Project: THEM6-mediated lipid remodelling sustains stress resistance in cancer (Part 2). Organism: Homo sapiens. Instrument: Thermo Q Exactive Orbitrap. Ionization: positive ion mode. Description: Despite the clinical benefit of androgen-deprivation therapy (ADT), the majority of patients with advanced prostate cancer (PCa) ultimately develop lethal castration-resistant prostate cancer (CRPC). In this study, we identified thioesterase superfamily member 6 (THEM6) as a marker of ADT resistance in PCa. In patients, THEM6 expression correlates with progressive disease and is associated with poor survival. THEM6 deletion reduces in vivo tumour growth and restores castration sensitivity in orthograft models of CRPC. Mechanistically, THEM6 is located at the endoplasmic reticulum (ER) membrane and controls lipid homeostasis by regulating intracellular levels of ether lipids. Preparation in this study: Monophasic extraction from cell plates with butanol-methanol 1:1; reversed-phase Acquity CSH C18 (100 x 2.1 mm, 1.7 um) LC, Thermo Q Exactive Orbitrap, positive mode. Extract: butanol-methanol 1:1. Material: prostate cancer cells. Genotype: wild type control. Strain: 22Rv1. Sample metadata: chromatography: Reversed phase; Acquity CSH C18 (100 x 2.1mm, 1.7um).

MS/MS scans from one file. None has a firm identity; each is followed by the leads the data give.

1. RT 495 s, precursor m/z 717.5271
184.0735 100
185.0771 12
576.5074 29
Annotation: Composition C39H75NO8P+; not identified further. What was isolated is the M+1 isotope of that ion.

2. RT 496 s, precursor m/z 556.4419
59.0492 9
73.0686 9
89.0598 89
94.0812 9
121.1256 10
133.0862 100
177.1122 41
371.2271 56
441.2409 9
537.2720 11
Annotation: [M+NH4]+ of C28H58O9; probably Octaethylene glycol monododecyl ether, CCCCCCCCCCCCOCCOCCOCCOCCOCCOCCOCCOCCO or a near isomer. Likely class: Organooxygen compounds.
Peak assignments: 59.0492 C3H7O+; 89.0598 C4H9O2+; 133.0862 C6H13O3+; 177.1122 C8H17O4+; 371.2271 C16H35O9+
Structure candidates for C28H58O9 [M+NH4]+, most likely first: Octaethylene glycol monododecyl ether, CCCCCCCCCCCCOCCOCCOCCOCCOCCOCCOCCOCCO: 0.74; something else: 0.26

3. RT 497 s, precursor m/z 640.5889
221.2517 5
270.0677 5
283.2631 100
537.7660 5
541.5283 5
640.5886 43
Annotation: Tentative composition C39H78NO5+.
Peak assignments: 283.2631 C18H35O2+; 640.5886 precursor

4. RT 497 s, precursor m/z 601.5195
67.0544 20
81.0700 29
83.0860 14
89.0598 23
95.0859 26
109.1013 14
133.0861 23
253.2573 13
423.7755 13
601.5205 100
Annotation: Tentative composition C39H69O4+.
Peak assignments: 67.0544 C5H7+; 81.0700 C6H9+; 83.0860 C6H11+; 95.0859 C7H11+; 109.1013 C8H13+; 601.5205 precursor

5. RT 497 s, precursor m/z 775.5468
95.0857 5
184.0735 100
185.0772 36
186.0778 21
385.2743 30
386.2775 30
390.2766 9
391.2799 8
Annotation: Composition C45H77NO7P+; not identified further. Likely class: Glycerophospholipids. What was isolated is the M+1 isotope of that ion.

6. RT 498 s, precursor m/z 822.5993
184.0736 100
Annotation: Tentative composition C47H85NO8P+.
Peak assignments: 184.0736 C5H15NO4P+

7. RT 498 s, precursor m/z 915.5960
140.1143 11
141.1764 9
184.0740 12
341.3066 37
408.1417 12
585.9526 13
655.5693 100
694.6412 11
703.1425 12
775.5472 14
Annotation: Likely formula C49H87O13P ([M+H]+, ion C49H88O13P+).
Peak assignments: 184.0740 C9H12O4+•; 341.3066 C21H41O3+; 655.5693 C43H75O4+; 775.5472 C42H80O10P+

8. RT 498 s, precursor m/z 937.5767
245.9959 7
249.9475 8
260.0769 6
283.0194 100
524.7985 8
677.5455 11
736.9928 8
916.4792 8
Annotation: Likely the lipid PI 40:4 (C49H87O13P, [M+Na]+).
Peak assignments: 283.0194 C6H13NaO9P+

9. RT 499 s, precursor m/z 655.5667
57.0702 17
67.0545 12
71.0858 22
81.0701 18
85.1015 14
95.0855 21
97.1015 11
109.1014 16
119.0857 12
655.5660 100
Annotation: Tentative composition C43H75O4+.
Peak assignments: 57.0702 C4H9+; 67.0545 C5H7+; 71.0858 C5H11+; 81.0701 C6H9+; 85.1015 C6H13+; 95.0855 C7H11+; 97.1015 C7H13+; 109.1014 C8H13+; 119.0857 C9H11+; 655.5660 precursor

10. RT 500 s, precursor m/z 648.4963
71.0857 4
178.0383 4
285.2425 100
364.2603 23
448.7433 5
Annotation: A weak lead: PE O-30:1, C35H70NO7P, [M+H]+.
Peak assignments: 71.0857 C5H11+; 285.2425 C17H33O3+; 364.2603 C18H39NO4P+

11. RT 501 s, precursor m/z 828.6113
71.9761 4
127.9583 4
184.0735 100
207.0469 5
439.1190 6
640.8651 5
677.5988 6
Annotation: Likely the lipid PC 38:3;O (C46H86NO9P, [M+H]+).
Peak assignments: 184.0735 C5H15NO4P+; 677.5988 C43H82O3P+

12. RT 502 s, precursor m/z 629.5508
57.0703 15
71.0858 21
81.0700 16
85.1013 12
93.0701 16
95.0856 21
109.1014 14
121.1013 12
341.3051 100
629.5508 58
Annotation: Tentative composition C41H73O4+.
Peak assignments: 57.0703 C4H9+; 71.0858 C5H11+; 81.0700 C6H9+; 85.1013 C6H13+; 93.0701 C7H9+; 95.0856 C7H11+; 109.1014 C8H13+; 121.1013 C9H13+; 341.3051 C21H41O3+; 629.5508 precursor

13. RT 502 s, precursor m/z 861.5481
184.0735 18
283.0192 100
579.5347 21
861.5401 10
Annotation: Likely formula C43H83O13P ([M+Na]+, ion C43H83NaO13P+).
Peak assignments: 184.0735 C9H12O4+•; 283.0192 C6H13NaO9P+; 861.5401 precursor

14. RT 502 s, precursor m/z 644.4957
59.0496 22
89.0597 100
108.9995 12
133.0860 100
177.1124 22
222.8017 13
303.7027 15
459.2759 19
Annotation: Likely formula C32H66O11 ([M+NH4]+, ion C32H70NO11+). Likely class: Organooxygen compounds.
Peak assignments: 59.0496 C3H7O+; 89.0597 C4H9O2+; 133.0860 C6H13O3+; 177.1124 C8H17O4+
Structure candidates for C32H66O11 [M+NH4]+, most likely first: CCCCCCCCCCCCOCCOCCOCCOCCOCCOCCOCCOCCOCCOCCO: 0.37; CC(C)CC(C)CC(CC(C)C)OCCOCCOCCOCCOCCOCCOCCOCCOCCOCCO: 0.06; CCCCCCCCCCC(C)OCCOCCOCCOCCOCCOCCOCCOCCOCCOCCO (in silico): 0.04; something else: 0.53

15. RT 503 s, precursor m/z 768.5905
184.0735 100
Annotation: Likely formula C44H82NO7P ([M+H]+, ion C44H83NO7P+). Likely class: Glycerophospholipids.
Peak assignments: 184.0735 C5H15NO4P+

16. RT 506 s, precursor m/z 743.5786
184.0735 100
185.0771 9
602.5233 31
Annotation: Likely the lipid PC O-34:3 (C42H80NO7P, [M+H]+). What was isolated is the M+1 isotope of that ion.

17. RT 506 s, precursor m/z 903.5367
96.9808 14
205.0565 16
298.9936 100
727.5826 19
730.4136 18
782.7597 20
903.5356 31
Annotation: A weak lead: PI 36:1, C45H85O13P, [M+K]+. Another ion of the same compound would help confirm this.
Peak assignments: 298.9936 C6H13KO9P+; 903.5356 precursor

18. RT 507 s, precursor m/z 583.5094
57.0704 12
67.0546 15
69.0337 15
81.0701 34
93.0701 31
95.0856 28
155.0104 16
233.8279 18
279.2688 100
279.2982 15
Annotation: Tentative composition C39H67O3+. Another ion of the same compound would help confirm this.
Peak assignments: 57.0704 C4H9+; 67.0546 C5H7+; 69.0337 C4H5O+; 81.0701 C6H9+; 93.0701 C7H9+; 95.0856 C7H11+; 279.2688 C19H35O+

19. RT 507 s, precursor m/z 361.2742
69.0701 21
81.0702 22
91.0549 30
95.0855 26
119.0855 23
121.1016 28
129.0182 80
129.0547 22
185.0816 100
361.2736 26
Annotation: Tentative composition C23H37O3+. May be an in-source fragment. Some main peaks are unassigned, so the spectrum may be mixed.

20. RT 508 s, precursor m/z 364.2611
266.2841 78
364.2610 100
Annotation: Tentative composition C18H39NO4P+. May be an in-source fragment.
Peak assignments: 266.2841 C18H36N+; 364.2610 precursor

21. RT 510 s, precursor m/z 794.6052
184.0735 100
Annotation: Likely the lipid PC O-38:5 (C46H84NO7P, [M+H]+).
Peak assignments: 184.0735 C5H15NO4P+

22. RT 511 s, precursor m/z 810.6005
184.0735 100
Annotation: Likely formula C46H84NO8P ([M+H]+, ion C46H85NO8P+).
Peak assignments: 184.0735 C5H15NO4P+

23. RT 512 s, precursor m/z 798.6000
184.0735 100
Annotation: Tentative composition C45H85NO8P+.
Peak assignments: 184.0735 C5H15NO4P+

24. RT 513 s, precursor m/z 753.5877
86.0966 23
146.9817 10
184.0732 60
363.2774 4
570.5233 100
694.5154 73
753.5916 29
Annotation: Likely the lipid SM 36:1;O2 (C41H83N2O6P, [M+Na]+).
Peak assignments: 86.0966 C5H12N+; 146.9817 C2H5NaO4P+; 694.5154 C38H74NNaO6P+; 753.5916 precursor

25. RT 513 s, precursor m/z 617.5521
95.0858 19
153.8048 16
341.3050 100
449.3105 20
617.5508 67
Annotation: Tentative composition C40H73O4+.
Peak assignments: 95.0858 C7H11+; 341.3050 C21H41O3+; 617.5508 precursor

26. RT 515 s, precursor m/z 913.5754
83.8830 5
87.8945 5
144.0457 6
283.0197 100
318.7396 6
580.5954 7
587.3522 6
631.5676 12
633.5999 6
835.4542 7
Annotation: A weak lead: PI 38:2, C47H87O13P, [M+Na]+. Another ion of the same compound would help confirm this.
Peak assignments: 283.0197 C6H13NaO9P+; 631.5676 C41H75O4+; 633.5999 C45H77O+

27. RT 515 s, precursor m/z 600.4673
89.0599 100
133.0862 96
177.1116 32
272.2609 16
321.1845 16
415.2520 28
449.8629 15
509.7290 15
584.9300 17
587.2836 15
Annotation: [M+NH4]+ of C30H62O10; probably Polidocanol, CCCCCCCCCCCCOCCOCCOCCOCCOCCOCCOCCOCCOCCO or a near isomer. Likely class: Organooxygen compounds.
Peak assignments: 89.0599 C4H9O2+; 133.0862 C6H13O3+; 177.1116 C8H17O4+
Structure candidates for C30H62O10 [M+NH4]+, most likely first: Polidocanol, CCCCCCCCCCCCOCCOCCOCCOCCOCCOCCOCCOCCOCCO: 0.82; something else: 0.18

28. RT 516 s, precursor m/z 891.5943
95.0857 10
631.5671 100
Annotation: A weak lead: PI 38:2, C47H87O13P, [M+H]+.
Peak assignments: 95.0857 C7H11+; 631.5671 C41H75O4+

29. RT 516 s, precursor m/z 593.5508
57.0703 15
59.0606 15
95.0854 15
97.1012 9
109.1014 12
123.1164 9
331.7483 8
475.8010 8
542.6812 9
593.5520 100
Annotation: Tentative composition C38H73O4+.

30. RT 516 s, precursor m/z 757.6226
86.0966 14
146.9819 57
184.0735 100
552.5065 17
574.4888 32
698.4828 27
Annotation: [M+H]+ of SM 38:2;O2, C43H85N2O6P.

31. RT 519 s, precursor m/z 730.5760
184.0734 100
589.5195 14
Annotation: Tentative composition C41H81NO7P+.
Peak assignments: 184.0734 C5H15NO4P+; 589.5195 C38H69O4+

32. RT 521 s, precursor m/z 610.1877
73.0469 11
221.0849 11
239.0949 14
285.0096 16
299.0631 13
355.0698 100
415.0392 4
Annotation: Reads as siloxane background ion.

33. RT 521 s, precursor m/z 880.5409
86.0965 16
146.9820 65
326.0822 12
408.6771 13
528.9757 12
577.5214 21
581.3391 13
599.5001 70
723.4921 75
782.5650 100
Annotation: Mass differences fit H3PO4 to 782.5650. Fragments with one fitting formula: 86.0965 C5H12N+. Commonly read as 86.0965 (leucine or isoleucine immonium), though other structures fit.

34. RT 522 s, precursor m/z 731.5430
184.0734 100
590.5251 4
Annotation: Tentative composition C40H77NO8P+.
